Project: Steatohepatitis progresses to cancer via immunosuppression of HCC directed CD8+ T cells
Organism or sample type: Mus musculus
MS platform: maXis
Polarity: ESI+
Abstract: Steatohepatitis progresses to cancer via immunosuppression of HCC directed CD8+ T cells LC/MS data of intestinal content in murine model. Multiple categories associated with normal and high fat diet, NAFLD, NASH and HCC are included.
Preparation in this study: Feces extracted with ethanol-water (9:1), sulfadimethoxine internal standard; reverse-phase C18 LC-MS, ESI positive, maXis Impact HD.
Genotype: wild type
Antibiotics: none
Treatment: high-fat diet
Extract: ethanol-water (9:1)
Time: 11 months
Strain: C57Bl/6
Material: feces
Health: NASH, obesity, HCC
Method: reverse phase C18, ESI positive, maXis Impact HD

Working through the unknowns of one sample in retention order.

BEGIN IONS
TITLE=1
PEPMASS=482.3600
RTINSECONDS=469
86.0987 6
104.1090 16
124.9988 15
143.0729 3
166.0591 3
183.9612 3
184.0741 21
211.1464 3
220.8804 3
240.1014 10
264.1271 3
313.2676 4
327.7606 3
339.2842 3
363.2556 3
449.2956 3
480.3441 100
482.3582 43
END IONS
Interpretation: Ion formula C24H53NO6P+; adduct and structure open.

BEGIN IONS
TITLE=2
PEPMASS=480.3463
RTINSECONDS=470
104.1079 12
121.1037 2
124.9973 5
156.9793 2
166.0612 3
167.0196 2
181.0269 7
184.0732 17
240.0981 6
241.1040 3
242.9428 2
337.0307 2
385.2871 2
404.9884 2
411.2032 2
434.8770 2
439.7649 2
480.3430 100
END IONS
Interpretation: Fragment formulas: 184.0732 C5H15NO4P+, 104.1079 C5H14NO+. Likely formula C24H50NO6P ([M+H]+, ion C24H51NO6P+). Class: Glycerophospholipids.

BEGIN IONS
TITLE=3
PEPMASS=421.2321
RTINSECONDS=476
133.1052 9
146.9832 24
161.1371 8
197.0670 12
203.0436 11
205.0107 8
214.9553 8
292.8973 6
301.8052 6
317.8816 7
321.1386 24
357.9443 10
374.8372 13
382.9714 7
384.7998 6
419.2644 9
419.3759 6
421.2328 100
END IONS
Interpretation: [M+Na]+ of C18H39O7P; best candidate, uncertain: Tri(butoxyethyl)phosphate, CCCCOCCOP(=O)(OCCOCCCC)OCCOCCCC.

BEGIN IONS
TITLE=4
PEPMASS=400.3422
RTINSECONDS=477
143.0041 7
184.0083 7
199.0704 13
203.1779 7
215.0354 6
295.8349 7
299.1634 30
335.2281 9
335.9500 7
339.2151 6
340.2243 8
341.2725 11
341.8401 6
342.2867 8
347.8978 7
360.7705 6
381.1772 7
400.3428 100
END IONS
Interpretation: Ion formula C23H46NO4+; adduct and structure open. This scan alone may not settle the call.

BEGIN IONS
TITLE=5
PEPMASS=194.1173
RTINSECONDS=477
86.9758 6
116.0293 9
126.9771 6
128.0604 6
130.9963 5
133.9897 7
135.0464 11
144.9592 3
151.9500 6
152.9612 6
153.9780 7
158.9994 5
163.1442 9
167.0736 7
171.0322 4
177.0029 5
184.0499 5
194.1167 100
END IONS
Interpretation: Best ion formula, uncertain: C11H16NO2+. This scan alone may not settle the call.

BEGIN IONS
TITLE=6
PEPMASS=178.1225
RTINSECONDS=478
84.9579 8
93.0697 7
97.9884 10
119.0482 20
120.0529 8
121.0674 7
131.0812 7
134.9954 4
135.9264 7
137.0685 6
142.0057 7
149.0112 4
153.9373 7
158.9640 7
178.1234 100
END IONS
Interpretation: Losses from the precursor: C3H9N to 119.0482. Assigned ions: 119.0482 C8H7O+, 93.0697 C7H9+. Best ion formula, uncertain: C11H16NO+.

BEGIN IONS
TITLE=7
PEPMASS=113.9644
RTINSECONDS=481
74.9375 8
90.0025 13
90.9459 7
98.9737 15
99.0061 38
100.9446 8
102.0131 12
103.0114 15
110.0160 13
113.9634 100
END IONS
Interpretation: Reads as iron adduct ion (FeC2H4NO+). This scan alone may not settle the call.

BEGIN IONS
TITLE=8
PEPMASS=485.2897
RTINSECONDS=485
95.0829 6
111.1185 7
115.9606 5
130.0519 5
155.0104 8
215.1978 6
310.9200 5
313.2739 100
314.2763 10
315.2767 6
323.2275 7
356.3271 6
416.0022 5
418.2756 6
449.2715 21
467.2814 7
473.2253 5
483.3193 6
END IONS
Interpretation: Losses from the precursor: 2 H2O to 449.2715. Fragments: 467.2814 C22H44O8P+, 313.2739 C19H37O3+, 155.0104 C3H8O5P+, 111.1185 C8H15+. Probably LPG 16:0, C22H45O9P, as [M+H]+.

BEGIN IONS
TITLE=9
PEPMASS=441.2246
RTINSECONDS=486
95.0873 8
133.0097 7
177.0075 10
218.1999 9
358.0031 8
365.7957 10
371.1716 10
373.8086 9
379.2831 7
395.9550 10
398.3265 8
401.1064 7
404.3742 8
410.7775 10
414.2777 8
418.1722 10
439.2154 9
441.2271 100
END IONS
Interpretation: Best ion formula, uncertain: C24H34NaO6+. This scan alone may not settle the call.

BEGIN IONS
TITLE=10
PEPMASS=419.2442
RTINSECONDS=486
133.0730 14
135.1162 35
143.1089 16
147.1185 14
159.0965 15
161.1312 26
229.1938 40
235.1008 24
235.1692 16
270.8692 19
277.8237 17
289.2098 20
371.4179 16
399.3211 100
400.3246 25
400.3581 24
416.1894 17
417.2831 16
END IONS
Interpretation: Best ion formula, uncertain: C24H35O6+. This scan alone may not settle the call. Some main peaks are unassigned, so the spectrum may be mixed.

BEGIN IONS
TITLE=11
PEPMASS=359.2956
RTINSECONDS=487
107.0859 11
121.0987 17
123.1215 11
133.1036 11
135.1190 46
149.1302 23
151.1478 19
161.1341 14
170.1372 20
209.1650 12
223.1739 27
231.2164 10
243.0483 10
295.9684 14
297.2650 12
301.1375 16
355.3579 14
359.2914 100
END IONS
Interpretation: Main product ions: 161.1341 C12H17+, 151.1478 C11H19+, 107.0859 C8H11+. Best ion formula, uncertain: C24H39O2+. Some main peaks are unassigned, so the spectrum may be mixed.

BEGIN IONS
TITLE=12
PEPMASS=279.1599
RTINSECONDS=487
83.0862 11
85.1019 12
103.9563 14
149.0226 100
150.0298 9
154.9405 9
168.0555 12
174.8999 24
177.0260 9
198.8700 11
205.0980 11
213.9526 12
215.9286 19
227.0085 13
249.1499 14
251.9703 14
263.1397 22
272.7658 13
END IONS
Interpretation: Losses from the precursor: CH2O to 249.1499. Assigned ions: 249.1499 C15H21O3+, 149.0226 C8H5O3+, 85.1019 C6H13+, 83.0862 C6H11+. Likely formula C16H22O4 ([M+H]+, ion C16H23O4+). Some main peaks are unassigned, so the spectrum may be mixed.

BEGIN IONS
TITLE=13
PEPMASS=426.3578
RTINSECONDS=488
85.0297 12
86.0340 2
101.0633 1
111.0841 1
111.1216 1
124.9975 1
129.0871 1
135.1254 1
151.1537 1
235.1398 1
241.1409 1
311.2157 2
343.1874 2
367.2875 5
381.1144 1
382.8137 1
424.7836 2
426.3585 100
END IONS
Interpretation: Best ion formula, uncertain: C25H48NO4+. Class: Fatty Acyls.

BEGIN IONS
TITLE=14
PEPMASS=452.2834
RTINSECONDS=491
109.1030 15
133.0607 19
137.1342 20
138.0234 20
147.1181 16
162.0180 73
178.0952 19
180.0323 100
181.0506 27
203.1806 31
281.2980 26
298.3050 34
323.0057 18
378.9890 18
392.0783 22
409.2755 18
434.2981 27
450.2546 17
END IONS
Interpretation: Losses from the precursor: HNCO to 409.2755. Best ion formula, uncertain: C25H42NO4S+. This scan alone may not settle the call.

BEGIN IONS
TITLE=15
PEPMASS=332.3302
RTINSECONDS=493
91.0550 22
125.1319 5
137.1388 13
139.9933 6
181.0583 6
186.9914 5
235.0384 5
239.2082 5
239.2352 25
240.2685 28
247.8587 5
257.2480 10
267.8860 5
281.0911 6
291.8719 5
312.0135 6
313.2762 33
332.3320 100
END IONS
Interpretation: Main product ions: 240.2685 C16H34N+, 91.0550 C7H7+. Best ion formula, uncertain: C23H42N+.
